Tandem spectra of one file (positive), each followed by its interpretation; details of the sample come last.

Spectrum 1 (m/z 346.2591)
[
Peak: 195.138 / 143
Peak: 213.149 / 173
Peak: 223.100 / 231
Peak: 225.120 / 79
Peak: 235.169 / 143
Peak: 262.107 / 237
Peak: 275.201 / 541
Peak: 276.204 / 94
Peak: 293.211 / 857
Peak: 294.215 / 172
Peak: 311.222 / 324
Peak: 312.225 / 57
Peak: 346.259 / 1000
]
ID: Best ion formula, uncertain: C18H36NO5+.
Assigned peaks: m/z 213.149 C12H21O3+; m/z 235.169 C15H23O2+; m/z 275.201 C18H27O2+; m/z 293.211 C18H29O3+; m/z 311.222 C18H31O4+; m/z 346.259 C18H36NO5+ precursor

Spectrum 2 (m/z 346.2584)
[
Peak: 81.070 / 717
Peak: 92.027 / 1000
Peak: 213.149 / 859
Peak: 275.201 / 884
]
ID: Best ion formula, uncertain: C18H36NO5+.
Assigned peaks: m/z 81.070 C6H9+; m/z 213.149 C12H21O3+; m/z 275.201 C18H27O2+
Structure candidates for C18H32O5 [M+NH4]+, most likely first: 14% 13-F1t-PhytoP, CCCCCC(O)C=CC1C(O)CC(O)C1CCCCC(=O)O; 86% none of these

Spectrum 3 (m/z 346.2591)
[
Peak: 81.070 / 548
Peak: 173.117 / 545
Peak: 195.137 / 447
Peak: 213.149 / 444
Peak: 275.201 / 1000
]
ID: Tentatively the lipid FA 18:2;O3 (C18H32O5, [M+NH4]+).
Assigned peaks: m/z 81.070 C6H9+; m/z 173.117 C9H17O3+; m/z 213.149 C12H21O3+; m/z 275.201 C18H27O2+

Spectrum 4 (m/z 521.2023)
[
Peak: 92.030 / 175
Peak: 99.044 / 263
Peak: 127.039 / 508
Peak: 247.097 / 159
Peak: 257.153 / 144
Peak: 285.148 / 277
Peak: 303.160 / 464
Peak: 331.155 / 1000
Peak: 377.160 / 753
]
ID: Best ion formula, uncertain: C26H33O11+.
Assigned peaks: m/z 99.044 C5H7O2+; m/z 127.039 C6H7O3+; m/z 247.097 C14H15O4+; m/z 257.153 C17H21O2+; m/z 285.148 C18H21O3+; m/z 303.160 C18H23O4+; m/z 331.155 C19H23O5+; m/z 377.160 C20H25O7+

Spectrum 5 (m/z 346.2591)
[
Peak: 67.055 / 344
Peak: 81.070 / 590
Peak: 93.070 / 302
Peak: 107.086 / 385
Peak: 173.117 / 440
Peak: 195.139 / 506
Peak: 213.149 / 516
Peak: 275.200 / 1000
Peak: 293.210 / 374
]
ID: Tentatively the lipid FA 18:2;O3 (C18H32O5, [M+NH4]+).
Assigned peaks: m/z 67.055 C5H7+; m/z 81.070 C6H9+; m/z 93.070 C7H9+; m/z 107.086 C8H11+; m/z 173.117 C9H17O3+; m/z 213.149 C12H21O3+; m/z 275.200 C18H27O2+; m/z 293.210 C18H29O3+

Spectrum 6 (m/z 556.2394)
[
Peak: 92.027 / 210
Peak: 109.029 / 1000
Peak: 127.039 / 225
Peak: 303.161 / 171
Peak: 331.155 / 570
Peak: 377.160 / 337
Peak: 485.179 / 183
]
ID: Ion C26H38NO12+, likely [M+NH4]+ of C26H34O12; structure open.
Assigned peaks: m/z 109.029 C6H5O2+; m/z 127.039 C6H7O3+; m/z 331.155 C19H23O5+; m/z 377.160 C20H25O7+; m/z 485.179 C26H29O9+

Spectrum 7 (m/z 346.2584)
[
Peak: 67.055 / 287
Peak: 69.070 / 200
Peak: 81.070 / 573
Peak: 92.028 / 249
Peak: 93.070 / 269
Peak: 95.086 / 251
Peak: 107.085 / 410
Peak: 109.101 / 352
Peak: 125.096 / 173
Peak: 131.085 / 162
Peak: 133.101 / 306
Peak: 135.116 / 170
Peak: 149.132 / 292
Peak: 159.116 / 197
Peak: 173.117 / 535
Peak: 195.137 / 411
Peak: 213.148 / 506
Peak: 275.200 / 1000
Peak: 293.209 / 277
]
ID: Ion C18H36NO5+, likely [M+NH4]+ of C18H32O5; structure open. Class: Fatty Acyls.
Assigned peaks: m/z 67.055 C5H7+; m/z 69.070 C5H9+; m/z 81.070 C6H9+; m/z 93.070 C7H9+; m/z 95.086 C7H11+; m/z 107.085 C8H11+; m/z 109.101 C8H13+; m/z 125.096 C8H13O+; m/z 131.085 C10H11+; m/z 133.101 C10H13+; m/z 135.116 C10H15+; m/z 149.132 C11H17+; m/z 173.117 C9H17O3+; m/z 213.148 C12H21O3+

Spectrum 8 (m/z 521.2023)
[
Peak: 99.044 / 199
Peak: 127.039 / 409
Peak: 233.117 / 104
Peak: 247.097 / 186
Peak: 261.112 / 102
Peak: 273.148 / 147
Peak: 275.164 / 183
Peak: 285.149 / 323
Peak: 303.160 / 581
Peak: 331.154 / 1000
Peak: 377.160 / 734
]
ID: Best ion formula, uncertain: C26H33O11+.
Assigned peaks: m/z 99.044 C5H7O2+; m/z 127.039 C6H7O3+; m/z 233.117 C14H17O3+; m/z 247.097 C14H15O4+; m/z 261.112 C15H17O4+; m/z 273.148 C17H21O3+; m/z 275.164 C17H23O3+; m/z 285.149 C18H21O3+; m/z 303.160 C18H23O4+; m/z 331.154 C19H23O5+; m/z 377.160 C20H25O7+

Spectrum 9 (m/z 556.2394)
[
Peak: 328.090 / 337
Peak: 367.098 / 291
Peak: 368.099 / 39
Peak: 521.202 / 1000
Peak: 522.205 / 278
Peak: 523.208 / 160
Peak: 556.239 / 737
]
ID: Composition C26H38NO12+; not identified further. This scan alone may not settle the call.

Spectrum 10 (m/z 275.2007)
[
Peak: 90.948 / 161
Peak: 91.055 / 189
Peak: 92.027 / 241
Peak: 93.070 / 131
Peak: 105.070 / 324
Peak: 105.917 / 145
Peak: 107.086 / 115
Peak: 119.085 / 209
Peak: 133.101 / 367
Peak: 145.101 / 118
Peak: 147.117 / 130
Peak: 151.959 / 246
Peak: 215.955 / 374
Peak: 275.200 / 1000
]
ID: Composition C18H27O2+; not identified further.
Assigned peaks: m/z 91.055 C7H7+; m/z 93.070 C7H9+; m/z 105.070 C8H9+; m/z 107.086 C8H11+; m/z 119.085 C9H11+; m/z 133.101 C10H13+; m/z 145.101 C11H13+; m/z 147.117 C11H15+; m/z 275.200 C18H27O2+ precursor

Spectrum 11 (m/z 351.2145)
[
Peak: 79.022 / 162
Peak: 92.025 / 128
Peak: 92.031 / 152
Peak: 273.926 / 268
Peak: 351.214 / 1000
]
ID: Composition C18H32NaO5+; not identified further. Another ion of the same compound would help confirm this.

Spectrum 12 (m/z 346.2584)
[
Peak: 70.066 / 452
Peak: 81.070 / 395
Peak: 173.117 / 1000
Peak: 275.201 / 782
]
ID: Best ion formula, uncertain: C18H36NO5+.
Assigned peaks: m/z 81.070 C6H9+; m/z 173.117 C9H17O3+; m/z 275.201 C18H27O2+

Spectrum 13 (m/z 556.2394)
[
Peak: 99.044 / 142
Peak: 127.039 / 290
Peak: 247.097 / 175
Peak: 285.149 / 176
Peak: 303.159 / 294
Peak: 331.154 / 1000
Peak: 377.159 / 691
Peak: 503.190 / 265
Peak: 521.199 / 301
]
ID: Ion C26H38NO12+, likely [M+NH4]+ of C26H34O12; structure open.
Assigned peaks: m/z 99.044 C5H7O2+; m/z 127.039 C6H7O3+; m/z 247.097 C14H15O4+; m/z 285.149 C18H21O3+; m/z 303.159 C18H23O4+; m/z 331.154 C19H23O5+; m/z 377.159 C20H25O7+; m/z 503.190 C26H31O10+

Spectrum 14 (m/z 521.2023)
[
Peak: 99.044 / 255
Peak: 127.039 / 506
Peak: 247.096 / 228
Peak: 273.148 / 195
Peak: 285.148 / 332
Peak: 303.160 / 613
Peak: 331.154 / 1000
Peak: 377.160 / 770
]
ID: Best ion formula, uncertain: C26H33O11+.
Assigned peaks: m/z 99.044 C5H7O2+; m/z 127.039 C6H7O3+; m/z 247.096 C14H15O4+; m/z 273.148 C17H21O3+; m/z 285.148 C18H21O3+; m/z 303.160 C18H23O4+; m/z 331.154 C19H23O5+; m/z 377.160 C20H25O7+

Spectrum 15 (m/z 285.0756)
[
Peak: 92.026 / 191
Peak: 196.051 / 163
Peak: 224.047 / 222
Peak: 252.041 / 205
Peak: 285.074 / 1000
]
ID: Ion C16H13O5+, likely [M+H]+ of C16H12O5; structure open.
Assigned peaks: m/z 92.026 C6H4O+•; m/z 224.047 C14H8O3+•; m/z 252.041 C15H8O4+•; m/z 285.074 C16H13O5+ precursor
Structure candidates for C16H12O5 [M+H]+, most likely first: 30% COc1c(O)cc2c(c1OC)C(=O)c1ccccc1C2=O; 9% 9-hydroxy-7,8-dimethoxyphenanthrene-1,4-dione, COc1ccc2c3c(cc(O)c2c1OC)C(=O)C=CC3=O; 6% 1-Hydroxy-2,3-dimethoxyanthracene-9,10-dione, COc1cc2c(c(O)c1OC)C(=O)c1ccccc1C2=O; 5% COc1cc2c(c(OC)c1O)C(=O)c1ccccc1C2=O; 3% COc1cc2ccc3c(c2c(OC)c1O)C(=O)C=CC3=O (in silico); 47% none of these

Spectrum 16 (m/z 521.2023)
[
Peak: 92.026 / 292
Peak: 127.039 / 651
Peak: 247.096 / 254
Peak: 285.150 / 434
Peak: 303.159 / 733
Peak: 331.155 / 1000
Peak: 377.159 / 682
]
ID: Best ion formula, uncertain: C26H33O11+.
Assigned peaks: m/z 92.026 C6H4O+•; m/z 127.039 C6H7O3+; m/z 247.096 C14H15O4+; m/z 303.159 C18H23O4+; m/z 377.159 C20H25O7+
